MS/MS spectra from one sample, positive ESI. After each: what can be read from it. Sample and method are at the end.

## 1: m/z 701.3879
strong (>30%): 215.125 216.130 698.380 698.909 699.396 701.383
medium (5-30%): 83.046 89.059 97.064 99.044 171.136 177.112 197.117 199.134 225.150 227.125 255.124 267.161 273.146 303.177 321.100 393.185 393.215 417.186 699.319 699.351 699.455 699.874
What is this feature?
Fragments with one fitting formula: 99.044 C5H7O2+, 97.064 C6H9O+, 89.059 C4H9O2+. Possible markers: 89.059 (polyethylene glycol unit). It comes off at 279 s.

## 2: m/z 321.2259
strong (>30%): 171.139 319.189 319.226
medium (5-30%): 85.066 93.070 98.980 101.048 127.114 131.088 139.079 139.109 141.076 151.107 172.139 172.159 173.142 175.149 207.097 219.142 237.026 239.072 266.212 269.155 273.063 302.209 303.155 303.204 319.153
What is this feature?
Best ion formula, uncertain: C16H33O6+. This scan alone may not settle the call. Much of the strong signal is not assigned to this ion. It comes off at 280 s.

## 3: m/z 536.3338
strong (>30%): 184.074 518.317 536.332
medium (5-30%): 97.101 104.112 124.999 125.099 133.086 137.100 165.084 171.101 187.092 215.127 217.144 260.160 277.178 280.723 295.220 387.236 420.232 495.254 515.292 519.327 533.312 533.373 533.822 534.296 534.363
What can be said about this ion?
Best ion formula, uncertain: C26H51NO8P+. It comes off at 280 s.

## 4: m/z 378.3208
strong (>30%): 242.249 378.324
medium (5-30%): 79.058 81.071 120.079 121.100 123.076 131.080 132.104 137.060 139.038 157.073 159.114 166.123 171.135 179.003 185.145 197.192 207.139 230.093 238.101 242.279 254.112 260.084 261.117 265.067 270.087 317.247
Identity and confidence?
Fragments with one fitting formula: 166.123 C10H16NO+, 131.080 C5H11N2O2+, 121.100 C9H13+. It comes off at 280 s.

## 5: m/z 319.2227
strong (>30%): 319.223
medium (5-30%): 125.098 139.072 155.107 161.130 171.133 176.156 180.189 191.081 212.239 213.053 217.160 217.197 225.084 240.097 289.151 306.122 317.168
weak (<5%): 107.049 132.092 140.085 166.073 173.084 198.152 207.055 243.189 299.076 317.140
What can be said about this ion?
Best ion formula, uncertain: C18H32NaO3+. This ion alone may not settle the call. It comes off at 281 s.

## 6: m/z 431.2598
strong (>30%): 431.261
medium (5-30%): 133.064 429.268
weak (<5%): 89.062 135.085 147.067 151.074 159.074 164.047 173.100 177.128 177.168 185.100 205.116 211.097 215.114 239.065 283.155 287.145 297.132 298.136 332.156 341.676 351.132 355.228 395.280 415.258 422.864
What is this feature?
Unassigned. It comes off at 285 s.

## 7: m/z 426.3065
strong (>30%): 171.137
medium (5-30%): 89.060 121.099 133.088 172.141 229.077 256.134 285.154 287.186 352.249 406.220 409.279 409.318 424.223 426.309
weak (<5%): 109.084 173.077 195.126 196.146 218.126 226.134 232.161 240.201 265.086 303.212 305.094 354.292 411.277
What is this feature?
C20H44NO8+; most likely C20H40O8 as [M+NH4]+. No structure assigned. Likely class: Fatty Acyls. This scan alone may not settle the call. Confidence 0.92. It comes off at 285 s.
Ranked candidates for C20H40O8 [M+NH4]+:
- CCCCCCCC(=O)OCCOCCOCCOCCOCCOCCO 0.29
- CCCCC(CC)C(=O)OCCOCCOCCOCCOCCOCCO 0.24
- something else 0.47
Assigned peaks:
- 89.060: C4H9O2+
- 171.137: C10H19O2+
- 285.154: C11H25O8+
- 409.279: C20H41O8+ loss of NH3
- 426.309: C20H44NO8+ (precursor)

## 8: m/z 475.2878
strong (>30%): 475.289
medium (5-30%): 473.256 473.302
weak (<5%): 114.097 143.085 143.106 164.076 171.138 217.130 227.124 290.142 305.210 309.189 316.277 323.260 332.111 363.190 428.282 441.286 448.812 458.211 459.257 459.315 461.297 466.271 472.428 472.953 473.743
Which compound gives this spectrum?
Fragments with one fitting formula: 171.138 C10H19O2+, 143.106 C8H15O2+, 143.085 C11H11+. It comes off at 285 s.

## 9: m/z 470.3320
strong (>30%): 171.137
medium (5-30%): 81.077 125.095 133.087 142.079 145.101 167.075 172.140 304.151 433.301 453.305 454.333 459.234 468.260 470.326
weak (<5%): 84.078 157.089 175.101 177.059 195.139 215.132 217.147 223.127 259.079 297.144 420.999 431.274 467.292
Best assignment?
C22H48NO9+; most likely C22H44O9 as [M+NH4]+. No structure assigned. Likely class: Fatty Acyls. This scan alone may not settle the call. Confidence 0.92. It comes off at 286 s.
Ranked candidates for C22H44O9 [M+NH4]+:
- CCCCCCCC(=O)OCCOCCOCCOCCOCCOCCOCCO 0.44
- CCCCC(CC)C(=O)OCCOCCOCCOCCOCCOCCOCCO 0.22
- something else 0.34
Assigned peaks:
- 125.095: C8H13O+
- 133.087: C6H13O3+
- 145.101: C11H13+
- 171.137: C10H19O2+
- 453.305: C22H45O9+ loss of NH3
- 470.326: C22H48NO9+ (precursor)

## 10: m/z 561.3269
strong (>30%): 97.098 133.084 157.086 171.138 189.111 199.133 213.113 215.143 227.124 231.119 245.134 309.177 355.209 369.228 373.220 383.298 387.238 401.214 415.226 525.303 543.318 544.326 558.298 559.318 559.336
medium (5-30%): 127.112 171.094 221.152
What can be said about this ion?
Ion formula C28H49O11+; adduct and structure open. This scan alone may not settle the call. It comes off at 286 s.

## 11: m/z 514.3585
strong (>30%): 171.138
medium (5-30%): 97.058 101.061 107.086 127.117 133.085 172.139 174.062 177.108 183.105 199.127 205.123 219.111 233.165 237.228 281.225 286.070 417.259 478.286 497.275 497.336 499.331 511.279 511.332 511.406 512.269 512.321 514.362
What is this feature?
C24H52NO10+; most likely C24H48O10 as [M+NH4]+. No structure assigned. This scan alone may not settle the call. Confidence 0.92. It comes off at 288 s.
Ranked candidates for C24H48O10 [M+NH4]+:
- CCCCCCCC(=O)OCCOCCOCCOCCOCCOCCOCCOCCO 0.38
- CCCCC(CC)C(=O)OCCOCCOCCOCCOCCOCCOCCOCCO 0.21
- something else 0.41
Assigned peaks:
- 133.085: C6H13O3+
- 171.138: C10H19O2+
- 205.123: C13H17O2+
- 281.225: C21H29+
- 514.362: C24H52NO10+ (precursor)

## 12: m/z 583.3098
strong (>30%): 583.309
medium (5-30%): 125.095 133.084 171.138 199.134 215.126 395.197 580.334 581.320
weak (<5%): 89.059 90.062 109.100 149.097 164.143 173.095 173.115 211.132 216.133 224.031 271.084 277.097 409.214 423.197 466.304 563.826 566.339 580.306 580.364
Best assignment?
Ion formula C28H48NaO11+; adduct and structure open. This ion alone may not settle the call. It comes off at 288 s.

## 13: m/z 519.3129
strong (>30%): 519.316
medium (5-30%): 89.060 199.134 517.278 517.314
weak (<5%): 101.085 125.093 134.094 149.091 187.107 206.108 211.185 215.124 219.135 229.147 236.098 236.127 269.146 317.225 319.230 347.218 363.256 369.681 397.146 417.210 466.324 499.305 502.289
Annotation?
Mass differences fit HF to 499.305. Fragments with one fitting formula: 149.091 C5H13N2O3+, 89.060 C4H9O2+. Possible markers: 89.060 (polyethylene glycol unit). It comes off at 288 s.

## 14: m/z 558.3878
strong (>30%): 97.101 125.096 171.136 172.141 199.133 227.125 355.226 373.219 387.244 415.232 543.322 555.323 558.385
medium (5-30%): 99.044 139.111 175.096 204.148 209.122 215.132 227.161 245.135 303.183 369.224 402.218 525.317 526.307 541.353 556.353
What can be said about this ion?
Best ion formula, uncertain: C26H56NO11+. This scan alone may not settle the call. Much of the strong signal is not assigned to this ion. It comes off at 288 s.

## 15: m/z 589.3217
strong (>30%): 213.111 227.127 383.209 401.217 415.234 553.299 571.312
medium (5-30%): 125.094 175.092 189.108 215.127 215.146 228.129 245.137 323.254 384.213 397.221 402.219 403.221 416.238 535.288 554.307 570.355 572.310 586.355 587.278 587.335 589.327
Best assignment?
Best ion formula, uncertain: C29H49O12+. It comes off at 293 s.
Assigned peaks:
- 213.111: C11H17O4+
- 215.127: C11H19O4+
- 227.127: C12H19O4+
- 245.137: C12H21O5+
- 397.221: C21H33O7+
- 401.217: C20H33O8+
- 535.288: C29H43O9+ loss of 3 H2O
- 553.299: C29H45O10+ loss of 2 H2O
- 554.307: C29H46O10+•
- 571.312: C29H47O11+ loss of H2O
- 589.327: C29H49O12+ (precursor)

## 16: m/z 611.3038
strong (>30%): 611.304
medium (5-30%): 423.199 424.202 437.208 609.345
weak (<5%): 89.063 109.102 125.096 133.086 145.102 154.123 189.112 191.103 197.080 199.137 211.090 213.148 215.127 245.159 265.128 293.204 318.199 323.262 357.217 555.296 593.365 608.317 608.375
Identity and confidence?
Ion formula C29H48NaO12+; adduct and structure open. This scan alone may not settle the call. It comes off at 293 s.

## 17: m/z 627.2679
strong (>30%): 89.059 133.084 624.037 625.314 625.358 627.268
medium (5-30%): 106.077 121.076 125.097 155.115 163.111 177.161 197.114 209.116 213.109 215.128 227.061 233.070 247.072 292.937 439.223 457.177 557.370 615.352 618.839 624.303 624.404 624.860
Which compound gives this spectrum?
Fragments with one fitting formula: 121.076 C7H9N2+, 89.059 C4H9O2+. Possible markers: 89.059 (polyethylene glycol unit). It comes off at 294 s.

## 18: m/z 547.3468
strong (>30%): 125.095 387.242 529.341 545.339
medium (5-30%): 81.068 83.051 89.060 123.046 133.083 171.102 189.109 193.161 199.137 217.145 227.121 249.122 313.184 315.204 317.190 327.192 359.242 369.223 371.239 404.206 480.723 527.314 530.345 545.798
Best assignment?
Ion formula C28H51O10+; adduct and structure open. This scan alone may not settle the call. Much of the strong signal is not assigned to this ion. It comes off at 294 s.

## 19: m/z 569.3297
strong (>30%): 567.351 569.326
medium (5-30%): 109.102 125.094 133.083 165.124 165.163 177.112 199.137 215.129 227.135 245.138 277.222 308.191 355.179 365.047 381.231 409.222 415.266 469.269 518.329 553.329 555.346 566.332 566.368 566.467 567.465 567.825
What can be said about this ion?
Fragments with one fitting formula: 165.163 C12H21+. It comes off at 294 s.
